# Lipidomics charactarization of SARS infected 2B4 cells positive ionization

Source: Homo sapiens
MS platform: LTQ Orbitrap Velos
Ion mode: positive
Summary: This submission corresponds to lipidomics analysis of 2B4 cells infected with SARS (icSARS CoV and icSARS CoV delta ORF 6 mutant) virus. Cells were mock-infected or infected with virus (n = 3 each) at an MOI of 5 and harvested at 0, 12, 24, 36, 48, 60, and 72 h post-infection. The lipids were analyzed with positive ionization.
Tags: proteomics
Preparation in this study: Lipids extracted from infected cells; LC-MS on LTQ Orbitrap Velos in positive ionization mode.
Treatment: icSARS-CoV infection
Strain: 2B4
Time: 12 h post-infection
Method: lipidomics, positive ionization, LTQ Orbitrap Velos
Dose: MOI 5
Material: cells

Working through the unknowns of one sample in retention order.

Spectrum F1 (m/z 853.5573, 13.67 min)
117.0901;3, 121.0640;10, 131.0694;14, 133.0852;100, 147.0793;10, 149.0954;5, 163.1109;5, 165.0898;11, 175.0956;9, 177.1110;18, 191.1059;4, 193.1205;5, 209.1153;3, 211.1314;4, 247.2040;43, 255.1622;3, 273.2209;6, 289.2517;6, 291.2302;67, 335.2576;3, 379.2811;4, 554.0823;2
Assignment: Fragments with one fitting formula: 163.1109 C11H15O+, 133.0852 C6H13O3+, 131.0694 C6H11O3+, 121.0640 C8H9O+. Commonly read as 133.0852 (polyethylene glycol unit), though other structures fit.

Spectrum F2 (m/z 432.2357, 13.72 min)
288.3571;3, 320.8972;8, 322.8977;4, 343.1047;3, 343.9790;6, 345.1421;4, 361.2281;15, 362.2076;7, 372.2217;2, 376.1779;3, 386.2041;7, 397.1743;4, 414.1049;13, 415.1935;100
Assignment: Ion formula probably C24H34NO6+. A better scan would help confirm this. Much of the strong signal is not assigned to this ion.

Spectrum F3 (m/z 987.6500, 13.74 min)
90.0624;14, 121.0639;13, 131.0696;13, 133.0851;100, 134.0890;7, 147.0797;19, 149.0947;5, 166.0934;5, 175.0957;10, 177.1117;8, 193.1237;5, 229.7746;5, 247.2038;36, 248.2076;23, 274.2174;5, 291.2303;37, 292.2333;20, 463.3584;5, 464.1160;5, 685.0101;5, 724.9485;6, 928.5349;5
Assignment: Fragments with one fitting formula: 133.0851 C6H13O3+, 131.0696 C6H11O3+. Commonly read as 133.0851 (polyethylene glycol unit), though other structures fit.

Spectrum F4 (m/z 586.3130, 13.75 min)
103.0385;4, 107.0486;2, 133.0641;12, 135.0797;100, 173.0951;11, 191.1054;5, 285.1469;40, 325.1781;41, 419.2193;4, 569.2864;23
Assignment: [M+NH4]+ of C36H40O6; a weak lead is CC(C)(c1ccc(O)cc1)c1ccc(OCC(O)COc2ccc(C(C)(C)c3ccc(OCC4CO4)cc3)cc2)cc1 or something close to it. Likely class: Benzene and substituted derivatives. Confidence 0.50.
Peak formulas, by exact mass: 103.0385 C4H7O3+ | 133.0641 C9H9O+ | 135.0797 C9H11O+ | 173.0951 C12H13O+ | 191.1054 C12H15O2+ | 285.1469 C18H21O3+ | 325.1781 C21H25O3+ | 419.2193 C27H31O4+ | 569.2864 C36H41O6+
Ranked candidates for C36H40O6 [M+NH4]+: CC(C)(c1ccc(O)cc1)c1ccc(OCC(O)COc2ccc(C(C)(C)c3ccc(OCC4CO4)cc3)cc2)cc1 (22%) | CC1(C)c2ccc(cc2)OCC(O)COc2ccc(cc2)C(C)(C)c2ccc(cc2)OCC(O)COc2ccc1cc2 (22%) | none of these (56%)

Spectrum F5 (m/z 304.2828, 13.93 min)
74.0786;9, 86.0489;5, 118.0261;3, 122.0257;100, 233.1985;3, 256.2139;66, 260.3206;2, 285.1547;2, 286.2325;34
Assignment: Ion formula probably C17H38NO3+. A better scan would help confirm this. Much of the strong signal is not assigned to this ion.

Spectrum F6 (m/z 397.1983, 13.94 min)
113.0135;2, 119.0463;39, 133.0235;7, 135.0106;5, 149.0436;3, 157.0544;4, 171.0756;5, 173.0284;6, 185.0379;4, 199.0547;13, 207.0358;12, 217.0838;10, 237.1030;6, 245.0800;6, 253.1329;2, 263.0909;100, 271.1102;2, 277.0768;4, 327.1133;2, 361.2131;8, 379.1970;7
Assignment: Likely formula C24H28O5 ([M+H]+, ion C24H29O5+). A better scan would help confirm this. Confidence 0.70.
Peak formulas, by exact mass: 245.0800 C14H13O4+ | 263.0909 C14H15O5+

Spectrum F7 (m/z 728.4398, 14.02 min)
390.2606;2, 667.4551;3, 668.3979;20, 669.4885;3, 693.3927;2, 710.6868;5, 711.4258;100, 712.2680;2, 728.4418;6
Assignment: Ion formula probably C34H66NO15+. A better scan would help confirm this. Much of the strong signal is not assigned to this ion.

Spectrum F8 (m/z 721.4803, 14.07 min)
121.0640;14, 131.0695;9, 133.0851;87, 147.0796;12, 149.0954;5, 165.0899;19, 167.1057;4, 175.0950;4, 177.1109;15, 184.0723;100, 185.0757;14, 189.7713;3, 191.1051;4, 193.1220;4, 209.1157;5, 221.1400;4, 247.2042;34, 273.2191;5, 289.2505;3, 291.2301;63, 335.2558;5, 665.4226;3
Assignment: Fragments with one fitting formula: 133.0851 C6H13O3+, 131.0695 C6H11O3+, 121.0640 C8H9O+. Commonly read as 133.0851 (polyethylene glycol unit), though other structures fit.

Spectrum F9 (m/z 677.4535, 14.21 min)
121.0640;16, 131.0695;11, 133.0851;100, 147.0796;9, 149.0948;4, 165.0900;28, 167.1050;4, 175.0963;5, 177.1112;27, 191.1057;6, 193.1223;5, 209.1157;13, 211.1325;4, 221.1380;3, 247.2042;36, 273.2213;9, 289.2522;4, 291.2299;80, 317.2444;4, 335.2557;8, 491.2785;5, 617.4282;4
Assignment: Fragments with one fitting formula: 133.0851 C6H13O3+, 131.0695 C6H11O3+, 121.0640 C8H9O+. Commonly read as 133.0851 (polyethylene glycol unit), though other structures fit.

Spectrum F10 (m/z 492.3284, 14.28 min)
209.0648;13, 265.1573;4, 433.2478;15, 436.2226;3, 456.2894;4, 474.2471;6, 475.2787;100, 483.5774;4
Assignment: Ion formula C28H46NO6+; adduct and structure open. A better scan would help confirm this. Much of the strong signal is not assigned to this ion.

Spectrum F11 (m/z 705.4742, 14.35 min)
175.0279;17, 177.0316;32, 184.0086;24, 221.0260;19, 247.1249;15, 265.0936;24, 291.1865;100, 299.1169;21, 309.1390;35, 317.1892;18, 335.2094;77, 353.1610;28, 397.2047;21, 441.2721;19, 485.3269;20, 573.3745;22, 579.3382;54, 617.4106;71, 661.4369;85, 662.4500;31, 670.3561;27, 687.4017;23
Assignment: Ion formula probably C37H69O12+. A better scan would help confirm this. Much of the strong signal is not assigned to this ion.

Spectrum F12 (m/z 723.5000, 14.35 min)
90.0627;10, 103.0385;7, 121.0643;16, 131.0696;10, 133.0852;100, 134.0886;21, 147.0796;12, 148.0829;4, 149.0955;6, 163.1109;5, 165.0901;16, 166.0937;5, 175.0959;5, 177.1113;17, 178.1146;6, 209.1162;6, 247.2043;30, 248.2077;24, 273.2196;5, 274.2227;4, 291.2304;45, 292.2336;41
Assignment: Fragments with one fitting formula: 163.1109 C11H15O+, 149.0955 C10H13O+, 133.0852 C6H13O3+, 131.0696 C6H11O3+, 121.0643 C8H9O+, 103.0385 C4H7O3+. Commonly read as 133.0852 (polyethylene glycol unit), though other structures fit.

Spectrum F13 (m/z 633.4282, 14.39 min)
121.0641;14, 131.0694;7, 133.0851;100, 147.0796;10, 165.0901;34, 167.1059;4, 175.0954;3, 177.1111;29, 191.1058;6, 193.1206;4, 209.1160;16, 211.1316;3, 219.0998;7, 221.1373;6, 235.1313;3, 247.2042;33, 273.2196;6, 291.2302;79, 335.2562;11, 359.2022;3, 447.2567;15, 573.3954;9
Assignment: Ion formula probably C32H61N2O10+. Confidence 0.57.
Peak formulas, by exact mass: 121.0641 C8H9O+ | 131.0694 C6H11O3+ | 133.0851 C6H13O3+ | 147.0796 C10H11O+ | 165.0901 C10H13O2+ | 177.1111 C8H17O4+ | 191.1058 C12H15O2+ | 209.1160 C12H17O3+ | 219.0998 C13H15O3+ | 221.1373 C10H21O5+ | 247.2042 C17H27O+ | 273.2196 C19H29O+ | 291.2302 C19H31O2+ | 335.2562 C21H35O3+ | 447.2567 C22H39O9+ | 573.3954 C31H57O9+
Ranked candidates for C32H57NO10 [M+NH4]+: CCCCCCCCCc1ccc(OCCOCCOCCOCCOCCOCCOCCOCCOC(N)=O)cc1 (in silico) (18%) | none of these (82%)

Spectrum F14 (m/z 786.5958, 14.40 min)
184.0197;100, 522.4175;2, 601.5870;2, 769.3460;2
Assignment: Ion formula probably C44H85NO8P+.

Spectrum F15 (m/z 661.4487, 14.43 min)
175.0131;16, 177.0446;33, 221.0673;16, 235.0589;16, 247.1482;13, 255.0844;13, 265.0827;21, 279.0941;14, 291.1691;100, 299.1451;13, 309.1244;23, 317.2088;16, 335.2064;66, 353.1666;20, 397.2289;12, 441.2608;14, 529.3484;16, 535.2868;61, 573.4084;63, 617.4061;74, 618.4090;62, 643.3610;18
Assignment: Ion formula probably C35H65O11+. A better scan would help confirm this. Much of the strong signal is not assigned to this ion.

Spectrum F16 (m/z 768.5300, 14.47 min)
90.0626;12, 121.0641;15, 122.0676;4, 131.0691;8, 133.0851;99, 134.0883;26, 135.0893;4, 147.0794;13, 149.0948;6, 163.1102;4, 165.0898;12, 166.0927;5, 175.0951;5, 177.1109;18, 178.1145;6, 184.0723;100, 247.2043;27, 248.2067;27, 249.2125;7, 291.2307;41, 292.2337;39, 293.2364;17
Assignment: Fragments with one fitting formula: 133.0851 C6H13O3+, 121.0641 C8H9O+. Commonly read as 133.0851 (polyethylene glycol unit), though other structures fit.

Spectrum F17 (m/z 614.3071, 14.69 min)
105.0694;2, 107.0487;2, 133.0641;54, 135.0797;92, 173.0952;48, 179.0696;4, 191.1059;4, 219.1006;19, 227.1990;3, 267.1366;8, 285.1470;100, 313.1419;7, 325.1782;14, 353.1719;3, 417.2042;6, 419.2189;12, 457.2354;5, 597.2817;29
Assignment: [M+NH4]+ of C37H40O7; a weak lead is CC(C)(c1ccc(OCC(O)COc2ccc(Cc3ccc(OCC4CO4)cc3)cc2)cc1)c1ccc(OCC2CO2)cc1 or something close to it. Confidence 0.51.
Peak formulas, by exact mass: 133.0641 C9H9O+ | 135.0797 C9H11O+ | 173.0952 C12H13O+ | 179.0696 C10H11O3+ | 191.1059 C12H15O2+ | 219.1006 C13H15O3+ | 267.1366 C18H19O2+ | 285.1470 C18H21O3+ | 313.1419 C19H21O4+ | 325.1782 C21H25O3+ | 417.2042 C27H29O4+ | 419.2189 C27H31O4+ | 457.2354 C30H33O4+ | 597.2817 C37H41O7+

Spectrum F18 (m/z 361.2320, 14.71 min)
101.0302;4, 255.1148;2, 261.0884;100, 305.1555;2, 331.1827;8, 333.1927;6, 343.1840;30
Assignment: Ion formula probably C20H34NaO4+. Another ion of the same compound would help confirm this. Much of the strong signal is not assigned to this ion.

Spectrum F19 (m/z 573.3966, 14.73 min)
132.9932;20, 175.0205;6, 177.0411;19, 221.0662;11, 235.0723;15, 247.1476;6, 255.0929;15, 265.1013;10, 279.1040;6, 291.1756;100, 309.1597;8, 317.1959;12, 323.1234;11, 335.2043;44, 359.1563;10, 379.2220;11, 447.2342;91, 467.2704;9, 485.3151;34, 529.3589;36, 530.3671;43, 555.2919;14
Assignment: Ion formula probably C31H57O9+. A better scan would help confirm this. Much of the strong signal is not assigned to this ion.

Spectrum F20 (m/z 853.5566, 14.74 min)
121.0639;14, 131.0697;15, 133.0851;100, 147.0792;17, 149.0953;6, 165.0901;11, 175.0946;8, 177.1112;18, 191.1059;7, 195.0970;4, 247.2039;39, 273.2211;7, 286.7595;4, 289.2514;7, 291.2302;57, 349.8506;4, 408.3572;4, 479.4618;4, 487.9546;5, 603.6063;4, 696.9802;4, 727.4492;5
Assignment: Fragments with one fitting formula: 149.0953 C10H13O+, 133.0851 C6H13O3+, 131.0697 C6H11O3+. Commonly read as 133.0851 (polyethylene glycol unit), though other structures fit.

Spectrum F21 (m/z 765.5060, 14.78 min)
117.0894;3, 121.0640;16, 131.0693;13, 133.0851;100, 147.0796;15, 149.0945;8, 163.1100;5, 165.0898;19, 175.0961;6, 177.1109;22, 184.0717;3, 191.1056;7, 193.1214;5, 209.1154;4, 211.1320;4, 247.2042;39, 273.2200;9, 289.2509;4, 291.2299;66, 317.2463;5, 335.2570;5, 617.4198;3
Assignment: Ion formula probably C38H73N2O13+. Confidence 0.56.
Peak formulas, by exact mass: 121.0640 C8H9O+ | 131.0693 C6H11O3+ | 133.0851 C6H13O3+ | 147.0796 C10H11O+ | 149.0945 C10H13O+ | 163.1100 C11H15O+ | 165.0898 C10H13O2+ | 175.0961 C8H15O4+ | 177.1109 C8H17O4+ | 191.1056 C12H15O2+ | 193.1214 C12H17O2+ | 247.2042 C17H27O+ | 273.2200 C19H29O+ | 291.2299 C19H31O2+ | 317.2463 C21H33O2+ | 335.2570 C21H35O3+

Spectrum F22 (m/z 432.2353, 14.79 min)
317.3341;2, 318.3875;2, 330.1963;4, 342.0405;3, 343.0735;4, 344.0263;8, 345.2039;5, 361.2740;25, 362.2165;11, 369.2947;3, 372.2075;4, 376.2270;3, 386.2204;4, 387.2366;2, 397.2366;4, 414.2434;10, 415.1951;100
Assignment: Ion formula probably C24H34NO6+. A better scan would help confirm this.
